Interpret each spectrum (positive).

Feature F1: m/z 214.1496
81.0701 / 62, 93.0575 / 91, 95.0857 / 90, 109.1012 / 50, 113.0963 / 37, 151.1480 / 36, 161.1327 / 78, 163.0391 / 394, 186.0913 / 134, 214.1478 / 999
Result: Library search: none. Formula: undetermined. Small ions: 151.1480 C11H19+. It comes off at 7.0 min.

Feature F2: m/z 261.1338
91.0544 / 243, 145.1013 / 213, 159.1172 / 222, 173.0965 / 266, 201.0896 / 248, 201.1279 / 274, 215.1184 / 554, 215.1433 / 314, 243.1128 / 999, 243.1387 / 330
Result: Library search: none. Formula: undetermined. It comes off at 6.9 min.

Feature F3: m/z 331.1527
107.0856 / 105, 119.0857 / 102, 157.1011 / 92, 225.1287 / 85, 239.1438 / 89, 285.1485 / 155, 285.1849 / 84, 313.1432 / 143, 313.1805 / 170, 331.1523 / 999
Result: Ion formula C19H23O5+; adduct and structure open. It comes off at 6.5 min.
Peaks:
  107.0856: C8H11+
  119.0857: C9H11+
  157.1011: C12H13+
  239.1438: C17H19O+
  285.1485: C18H21O3+
  313.1432: C19H21O4+
  331.1523: precursor

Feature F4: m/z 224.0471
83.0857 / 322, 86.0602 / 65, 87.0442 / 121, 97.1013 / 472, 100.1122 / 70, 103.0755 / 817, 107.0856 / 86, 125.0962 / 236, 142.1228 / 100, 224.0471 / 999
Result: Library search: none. Formula: undetermined. Small ions: 107.0856 C8H11+, 86.0602 C4H8NO+. It comes off at 7.0 min.

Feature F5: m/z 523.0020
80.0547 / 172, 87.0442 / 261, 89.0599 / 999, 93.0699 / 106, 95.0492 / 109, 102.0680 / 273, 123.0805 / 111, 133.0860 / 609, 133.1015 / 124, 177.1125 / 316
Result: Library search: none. Formula: undetermined. Small ions: 133.1015 C10H13+, 133.0860 C6H13O3+, 123.0805 C8H11O+, 95.0492 C6H7O+, 93.0699 C7H9+, 89.0599 C4H9O2+, 87.0442 C4H7O2+. It comes off at 6.3 min.

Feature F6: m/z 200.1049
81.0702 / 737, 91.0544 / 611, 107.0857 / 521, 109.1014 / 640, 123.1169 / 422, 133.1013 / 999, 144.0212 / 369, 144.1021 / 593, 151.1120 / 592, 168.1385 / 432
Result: C11H15NNaO+; most likely C11H15NO as [M+Na]+. No structure assigned. Another ion of the same compound would help confirm this. It comes off at 6.8 min.
Peaks:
  81.0702: C6H9+
  91.0544: C7H7+
  107.0857: C8H11+
  109.1014: C8H13+
  123.1169: C9H15+
  133.1013: C10H13+
  151.1120: C10H15O+

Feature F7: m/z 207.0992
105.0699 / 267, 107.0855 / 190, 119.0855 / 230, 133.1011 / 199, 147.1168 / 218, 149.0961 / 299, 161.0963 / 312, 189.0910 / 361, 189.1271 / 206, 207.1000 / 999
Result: C10H16NaO3+; most likely C10H16O3 as [M+Na]+. No structure assigned. Another ion of the same compound would help confirm this. It comes off at 5.9 min.
Peaks:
  105.0699: C8H9+
  107.0855: C8H11+
  119.0855: C9H11+
  133.1011: C10H13+
  149.0961: C10H13O+
  207.1000: precursor

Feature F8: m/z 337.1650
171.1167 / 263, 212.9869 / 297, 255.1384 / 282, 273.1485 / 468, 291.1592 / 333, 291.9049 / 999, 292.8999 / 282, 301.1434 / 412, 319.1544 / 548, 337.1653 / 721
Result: C18H25O6+; most likely C18H24O6 as [M+H]+. No structure assigned. It comes off at 5.8 min.
Peaks:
  171.1167: C13H15+
  255.1384: C17H19O2+
  273.1485: C17H21O3+
  291.1592: C17H23O4+
  301.1434: C18H21O4+
  319.1544: C18H23O5+
  337.1653: precursor

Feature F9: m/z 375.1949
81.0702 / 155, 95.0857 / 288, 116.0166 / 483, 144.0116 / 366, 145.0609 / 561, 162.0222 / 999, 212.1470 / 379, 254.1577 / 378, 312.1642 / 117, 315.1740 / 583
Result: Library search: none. Candidate ion formulas, none certain: C17H31N2O5S+ (score 0.55, explains 94%). The first would be C17H30N2O5S as [M+H]+. Assuming C17H31N2O5S+: main product ions: 315.1740 C15H27N2O3S+, 254.1577 C14H24NOS+, 212.1470 C12H22NS+, 162.0222 C5H8NO3S+, 145.0609 C5H9N2O3+, 144.0116 C5H6NO2S+, 116.0166 C4H6NOS+, 95.0857 C7H11+, 81.0702 C6H9+. Precursor loses C2H4O2 to 315.1740. It comes off at 7.3 min.

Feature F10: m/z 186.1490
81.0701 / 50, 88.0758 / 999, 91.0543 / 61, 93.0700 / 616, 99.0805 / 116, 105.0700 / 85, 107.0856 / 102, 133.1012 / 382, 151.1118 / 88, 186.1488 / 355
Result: C10H20NO2+; most likely C10H19NO2 as [M+H]+. No structure assigned. It comes off at 6.1 min.
Candidates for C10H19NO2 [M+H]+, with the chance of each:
  1-morpholin-4-ylhexan-1-one, CCCCCC(=O)N1CCOCC1: 0.25
  none of these: 0.75
Peaks:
  81.0701: C6H9+
  88.0758: C4H10NO+
  91.0543: C7H7+
  93.0700: C7H9+
  99.0805: C6H11O+
  105.0700: C8H9+
  107.0856: C8H11+
  133.1012: C10H13+
  151.1118: C10H15O+
  186.1488: precursor

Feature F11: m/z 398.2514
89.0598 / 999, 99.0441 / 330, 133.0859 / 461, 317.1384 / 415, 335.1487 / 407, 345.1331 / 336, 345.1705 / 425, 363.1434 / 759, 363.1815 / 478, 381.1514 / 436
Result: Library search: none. Formula: undetermined. Small ions: 133.0859 C6H13O3+, 99.0441 C5H7O2+, 89.0598 C4H9O2+. It comes off at 6.0 min.

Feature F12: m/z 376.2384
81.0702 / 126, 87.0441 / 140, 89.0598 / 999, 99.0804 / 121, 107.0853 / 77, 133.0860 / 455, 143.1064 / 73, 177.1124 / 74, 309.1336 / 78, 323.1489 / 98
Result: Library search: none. Formula: undetermined. Small ions: 143.1064 C8H15O2+, 133.0860 C6H13O3+, 107.0853 C8H11+, 99.0804 C6H11O+, 89.0598 C4H9O2+, 87.0441 C4H7O2+, 81.0702 C6H9+. It comes off at 5.9 min.

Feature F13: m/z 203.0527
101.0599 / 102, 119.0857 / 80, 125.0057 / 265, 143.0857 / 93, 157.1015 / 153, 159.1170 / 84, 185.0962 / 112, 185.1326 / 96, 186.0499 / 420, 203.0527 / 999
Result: [M+H]+ of C12H10OS; a weak lead is Diphenylsulfoxide, [O-][S+](c1ccccc1)c1ccccc1 or something close to it. It comes off at 7.2 min.

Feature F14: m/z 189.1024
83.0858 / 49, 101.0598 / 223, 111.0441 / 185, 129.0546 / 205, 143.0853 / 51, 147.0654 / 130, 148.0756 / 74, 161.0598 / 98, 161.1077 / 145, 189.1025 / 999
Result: Ion formula probably C11H13N2O+. It comes off at 6.2 min.

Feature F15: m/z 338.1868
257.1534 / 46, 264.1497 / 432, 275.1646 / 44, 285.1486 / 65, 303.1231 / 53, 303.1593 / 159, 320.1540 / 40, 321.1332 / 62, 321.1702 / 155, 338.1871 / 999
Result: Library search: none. Formula: undetermined. It comes off at 6.6 min.

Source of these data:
Source given for the study: environmental samples
Instrument: Q Exactive
Preparation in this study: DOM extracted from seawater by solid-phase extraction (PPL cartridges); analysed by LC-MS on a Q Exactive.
Method: Q Exactive LC-MS
Setting: coral reef
Extract: solid-phase extraction (PPL)
Material: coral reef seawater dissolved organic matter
Project: DOM - Curacao Coral Reef
Accession: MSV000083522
